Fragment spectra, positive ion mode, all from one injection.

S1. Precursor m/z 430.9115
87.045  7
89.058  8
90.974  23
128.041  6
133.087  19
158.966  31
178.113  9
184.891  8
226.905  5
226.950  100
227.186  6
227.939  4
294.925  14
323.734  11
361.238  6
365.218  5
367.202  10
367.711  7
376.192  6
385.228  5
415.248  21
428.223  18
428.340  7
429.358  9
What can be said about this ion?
By mass alone: 89.058 C4H9O2+, 87.045 C4H7O2+. No formula scored well. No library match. RT 14.6 min.

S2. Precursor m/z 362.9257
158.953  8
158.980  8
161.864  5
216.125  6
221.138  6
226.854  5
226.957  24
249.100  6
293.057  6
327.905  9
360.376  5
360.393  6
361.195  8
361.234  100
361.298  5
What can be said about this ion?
Likely inorganic or metal-containing ion. A better scan would help confirm this. RT 14.6 min.

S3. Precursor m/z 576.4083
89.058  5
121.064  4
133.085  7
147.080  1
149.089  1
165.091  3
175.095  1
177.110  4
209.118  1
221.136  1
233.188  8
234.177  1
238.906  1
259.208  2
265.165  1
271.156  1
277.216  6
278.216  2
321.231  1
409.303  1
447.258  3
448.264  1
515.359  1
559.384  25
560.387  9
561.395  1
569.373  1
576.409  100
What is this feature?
Likely Anapoe-X-114, CC(C)(C)CC(C)(C)c1ccc(OCCOCCOCCOCCOCCOCCOCCOCCO)cc1 (C30H54O9, [M+NH4]+). RT 14.7 min.
Peak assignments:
- m/z 89.058 C4H9O2+ (*CCOCCO)
- m/z 121.064 C8H9O+
- m/z 133.085 C6H13O3+ (*CCOCCOCCO)
- m/z 147.080 C10H11O+
- m/z 165.091 C10H13O2+
- m/z 177.110 C8H17O4+ (*CCOCCOCCOCCO)
- m/z 209.118 C12H17O3+
- m/z 221.136 C10H21O5+ (*CCOCCOCCOCCOCCO)
- m/z 233.188 C16H25O+ (*CCOc1ccc(C(C)(C)CC(C)(C)C)cc1)
- m/z 277.216 C18H29O2+ (*CCOCCOc1ccc(C(C)(C)CC(C)(C)C)cc1)
- m/z 447.258 C22H39O9+ (*c1ccc(OCCOCCOCCOCCOCCOCCOCCOCCO)cc1)
- m/z 559.384 C30H55O9+ loss of NH3
- m/z 576.409 C30H58NO9+ (precursor)
Possible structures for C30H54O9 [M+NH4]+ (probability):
- 0.73 Anapoe-X-114, CC(C)(C)CC(C)(C)c1ccc(OCCOCCOCCOCCOCCOCCOCCOCCO)cc1
- 0.04 CCCCCCCCc1ccc(OCCOCCOCCOCCOCCOCCOCCOCCO)cc1
- 0.23 not listed

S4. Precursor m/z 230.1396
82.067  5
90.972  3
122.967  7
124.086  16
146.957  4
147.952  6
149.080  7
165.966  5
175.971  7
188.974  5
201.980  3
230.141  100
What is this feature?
Composition C12H16N5+; not identified further. A better scan would help confirm this. RT 14.7 min.

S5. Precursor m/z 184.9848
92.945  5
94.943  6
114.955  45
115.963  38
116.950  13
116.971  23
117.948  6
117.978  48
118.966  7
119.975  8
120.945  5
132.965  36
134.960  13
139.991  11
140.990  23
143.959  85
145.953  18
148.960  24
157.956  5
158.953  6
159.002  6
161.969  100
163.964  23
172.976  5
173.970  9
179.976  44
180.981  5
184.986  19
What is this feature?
Likely inorganic or metal-containing ion. RT 14.7 min.

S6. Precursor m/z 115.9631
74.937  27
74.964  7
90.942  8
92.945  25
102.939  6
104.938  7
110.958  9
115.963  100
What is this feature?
Likely inorganic or metal-containing ion. RT 14.7 min.

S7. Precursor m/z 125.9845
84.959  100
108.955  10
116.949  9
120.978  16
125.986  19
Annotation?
Likely inorganic or metal-containing ion. A better scan would help confirm this. RT 14.8 min.

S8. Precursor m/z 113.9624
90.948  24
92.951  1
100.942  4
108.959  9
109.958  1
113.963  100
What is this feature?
Likely inorganic or metal-containing ion. RT 14.9 min.

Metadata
Organism or sample type: Citrus sinensis
Acquired on: maXis 4G
Extract: ethanol (100%)
Material: leaf
Study: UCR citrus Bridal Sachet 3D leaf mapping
